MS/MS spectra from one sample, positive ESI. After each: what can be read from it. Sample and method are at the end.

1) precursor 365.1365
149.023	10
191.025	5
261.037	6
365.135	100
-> The ion is C20H22NaO5+. This ion alone may not settle the call. tR 34 s.

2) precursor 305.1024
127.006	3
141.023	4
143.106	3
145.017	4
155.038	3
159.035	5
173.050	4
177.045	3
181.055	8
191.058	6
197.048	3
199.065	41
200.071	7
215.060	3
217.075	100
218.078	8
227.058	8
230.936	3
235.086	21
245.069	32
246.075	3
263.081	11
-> Likely metal adduct ion. Confidence 0.71. tR 58 s.

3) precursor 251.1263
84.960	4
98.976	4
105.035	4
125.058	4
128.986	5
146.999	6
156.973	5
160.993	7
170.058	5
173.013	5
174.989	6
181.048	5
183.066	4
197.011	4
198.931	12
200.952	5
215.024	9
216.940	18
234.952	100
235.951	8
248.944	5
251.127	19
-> C12H20NaO4+; most likely C12H20O4 as [M+Na]+. No structure assigned. Some main peaks are unassigned, so the spectrum may be mixed. tR 133 s.

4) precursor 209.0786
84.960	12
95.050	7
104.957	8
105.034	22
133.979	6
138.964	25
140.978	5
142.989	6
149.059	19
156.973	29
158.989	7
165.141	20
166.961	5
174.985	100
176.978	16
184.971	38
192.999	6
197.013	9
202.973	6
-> Likely inorganic or metal-containing ion. A better scan would help confirm this. Confidence 0.78. tR 136 s.

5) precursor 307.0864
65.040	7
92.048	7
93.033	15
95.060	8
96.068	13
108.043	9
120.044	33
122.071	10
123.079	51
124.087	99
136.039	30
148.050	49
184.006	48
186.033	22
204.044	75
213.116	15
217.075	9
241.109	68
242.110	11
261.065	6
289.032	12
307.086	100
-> Likely Cc1cc(C)nc(NS(=O)(=O)c2ccc(NC=O)cc2)n1 (C13H14N4O3S, [M+H]+). Class: Benzene and substituted derivatives. Confidence 0.72. tR 156 s.
Peaks:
m/z 65.040 C5H5+
m/z 93.033 C6H5O+
m/z 95.060 C5H7N2+
m/z 120.044 C7H6NO+
m/z 122.071 C6H8N3+
m/z 124.087 C6H10N3+
m/z 136.039 C7H6NO2+
m/z 148.050 C7H6N3O+
m/z 184.006 C7H6NO3S+
m/z 186.033 C6H8N3O2S+
m/z 204.044 C6H10N3O3S+
m/z 213.116 C12H13N4+ (loss of CH2O3S)
m/z 241.109 C13H13N4O+ (loss of H2O2S)
m/z 307.086 C13H15N4O3S+ (precursor)
Possible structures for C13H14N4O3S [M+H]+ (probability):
Cc1cc(C)nc(NS(=O)(=O)c2ccc(NC=O)cc2)n1 72%
none of these 28%

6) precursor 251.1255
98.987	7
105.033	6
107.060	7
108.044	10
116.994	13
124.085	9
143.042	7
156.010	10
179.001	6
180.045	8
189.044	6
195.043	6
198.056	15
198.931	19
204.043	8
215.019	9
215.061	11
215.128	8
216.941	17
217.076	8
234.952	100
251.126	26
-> Tentative composition C12H20NaO4+. A better scan would help confirm this. Some main peaks are unassigned, so the spectrum may be mixed. tR 160 s.

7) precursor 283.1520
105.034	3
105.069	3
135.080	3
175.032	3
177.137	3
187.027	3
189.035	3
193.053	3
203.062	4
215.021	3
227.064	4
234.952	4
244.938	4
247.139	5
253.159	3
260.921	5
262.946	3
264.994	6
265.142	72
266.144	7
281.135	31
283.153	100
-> Precursor loses H2O to 265.142. Ranked ion formulas (unconfirmed): C15H23O5+ (score 0.56, explains 40%); C10H23N2O7+ (score 0.08, explains 43%). If right, neutral C15H22O5, [M+H]+. Assuming C15H23O5+: fragments: 265.142 C15H21O4+, 135.080 C9H11O+, 105.069 C8H9+, 105.034 C7H5O+. tR 165 s.

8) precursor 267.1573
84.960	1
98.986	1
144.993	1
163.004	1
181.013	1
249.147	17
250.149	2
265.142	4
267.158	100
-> Precursor loses H2O to 249.147. Ranked ion formulas (unconfirmed): C15H23O4+ (score 0.77, explains 50%). If right, neutral C15H22O4, [M+H]+. tR 201 s.

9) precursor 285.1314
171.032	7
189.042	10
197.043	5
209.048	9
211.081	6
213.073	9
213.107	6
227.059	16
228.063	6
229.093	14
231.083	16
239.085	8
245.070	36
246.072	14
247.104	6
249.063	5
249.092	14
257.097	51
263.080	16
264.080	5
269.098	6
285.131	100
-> Likely calcium adduct ion: CaC12H25N2OS+. Confidence 0.67. tR 205 s.

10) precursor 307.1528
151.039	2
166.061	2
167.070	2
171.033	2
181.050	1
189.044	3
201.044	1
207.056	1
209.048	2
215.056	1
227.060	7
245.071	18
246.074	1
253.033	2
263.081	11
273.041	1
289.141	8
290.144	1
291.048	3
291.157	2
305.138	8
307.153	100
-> The ion is C15H24NaO5+. A better scan would help confirm this. tR 209 s.

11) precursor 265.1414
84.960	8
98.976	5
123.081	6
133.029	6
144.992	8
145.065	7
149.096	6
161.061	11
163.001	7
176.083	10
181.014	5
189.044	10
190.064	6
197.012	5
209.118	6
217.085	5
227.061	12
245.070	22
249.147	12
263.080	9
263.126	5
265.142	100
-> The ion is C15H21O4+. A better scan would help confirm this. tR 214 s.

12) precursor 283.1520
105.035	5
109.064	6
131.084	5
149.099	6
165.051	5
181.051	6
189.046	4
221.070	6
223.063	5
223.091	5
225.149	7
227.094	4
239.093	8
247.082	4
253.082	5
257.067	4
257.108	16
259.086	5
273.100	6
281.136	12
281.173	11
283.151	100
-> Unknown. tR 218 s.

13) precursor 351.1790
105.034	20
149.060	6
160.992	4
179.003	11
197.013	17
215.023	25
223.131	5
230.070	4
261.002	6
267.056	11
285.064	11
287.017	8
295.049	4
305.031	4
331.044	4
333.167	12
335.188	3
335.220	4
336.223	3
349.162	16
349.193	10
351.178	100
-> Tentative composition C17H28NaO6+. This spectrum alone may not be enough to confirm it. tR 221 s.

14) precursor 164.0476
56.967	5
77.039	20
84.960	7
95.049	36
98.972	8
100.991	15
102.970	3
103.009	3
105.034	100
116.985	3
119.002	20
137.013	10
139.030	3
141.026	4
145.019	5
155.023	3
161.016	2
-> Ranked ion formulas (unconfirmed): C7H6N3O2+ (score 0.10, explains 46%). tR 224 s.

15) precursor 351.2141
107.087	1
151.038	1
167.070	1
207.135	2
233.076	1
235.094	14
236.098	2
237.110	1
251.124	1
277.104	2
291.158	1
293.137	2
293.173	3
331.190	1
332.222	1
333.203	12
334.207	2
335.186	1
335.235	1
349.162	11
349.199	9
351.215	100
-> C18H32NaO5+; most likely C18H32O5 as [M+Na]+. No structure assigned. A better scan would help confirm this. Confidence 0.73. tR 230 s.
Peaks:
m/z 107.087 C8H11+
m/z 207.135 C11H20NaO2+
m/z 235.094 C11H16NaO4+
m/z 237.110 C11H18NaO4+
m/z 251.124 C12H20NaO4+
m/z 291.158 C15H24NaO4+ (loss of C3H8O)
m/z 293.137 C14H22NaO5+ (loss of C4H10)
m/z 333.203 C18H30NaO4+ (loss of H2O)
m/z 335.186 C17H28NaO5+ (loss of CH4)
m/z 351.215 C18H32NaO5+ (precursor)

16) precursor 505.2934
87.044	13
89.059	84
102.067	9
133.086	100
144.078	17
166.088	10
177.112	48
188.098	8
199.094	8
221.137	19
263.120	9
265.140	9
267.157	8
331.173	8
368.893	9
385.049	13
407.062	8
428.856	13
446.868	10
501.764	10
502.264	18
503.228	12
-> Low-mass fragments fit 89.059 C4H9O2+, 87.044 C4H7O2+. tR 233 s.

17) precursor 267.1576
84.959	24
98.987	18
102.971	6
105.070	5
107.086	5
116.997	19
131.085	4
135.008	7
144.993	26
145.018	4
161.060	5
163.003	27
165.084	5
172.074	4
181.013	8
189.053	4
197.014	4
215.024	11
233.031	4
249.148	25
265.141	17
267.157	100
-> C13H24NaO4+; most likely C13H24O4 as [M+Na]+. No structure assigned. tR 234 s.

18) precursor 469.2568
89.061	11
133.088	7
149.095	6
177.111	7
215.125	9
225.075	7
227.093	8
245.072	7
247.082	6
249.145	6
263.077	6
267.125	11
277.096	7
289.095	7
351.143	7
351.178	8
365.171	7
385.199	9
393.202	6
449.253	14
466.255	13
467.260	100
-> Precursor loses HF to 449.253. Low-mass fragments fit 89.061 C4H9O2+. tR 252 s.

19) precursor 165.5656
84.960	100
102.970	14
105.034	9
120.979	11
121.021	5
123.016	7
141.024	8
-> Likely inorganic or metal-containing ion. Confidence 0.80. tR 256 s.

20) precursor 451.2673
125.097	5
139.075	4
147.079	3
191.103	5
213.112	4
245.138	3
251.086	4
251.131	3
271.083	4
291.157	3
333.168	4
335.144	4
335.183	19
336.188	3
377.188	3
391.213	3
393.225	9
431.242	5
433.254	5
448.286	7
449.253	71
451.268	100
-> Ranked ion formulas (unconfirmed): C23H40NaO7+ (score 0.49, explains 87%). tR 261 s.

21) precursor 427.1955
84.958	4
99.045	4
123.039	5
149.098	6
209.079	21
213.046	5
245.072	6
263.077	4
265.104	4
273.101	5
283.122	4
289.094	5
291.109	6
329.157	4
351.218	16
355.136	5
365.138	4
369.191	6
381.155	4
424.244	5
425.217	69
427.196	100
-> The ion is C19H32NaO9+. This ion alone may not settle the call. tR 261 s.

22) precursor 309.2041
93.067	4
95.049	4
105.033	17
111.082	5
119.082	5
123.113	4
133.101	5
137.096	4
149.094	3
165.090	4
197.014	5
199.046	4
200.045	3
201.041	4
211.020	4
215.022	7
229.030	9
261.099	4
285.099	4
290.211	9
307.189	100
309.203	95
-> Ranked ion formulas (unconfirmed): C18H29O4+ (score 0.13, explains 46%). tR 270 s.

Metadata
Organism or sample type: Homo sapiens
MS platform: impact
Method: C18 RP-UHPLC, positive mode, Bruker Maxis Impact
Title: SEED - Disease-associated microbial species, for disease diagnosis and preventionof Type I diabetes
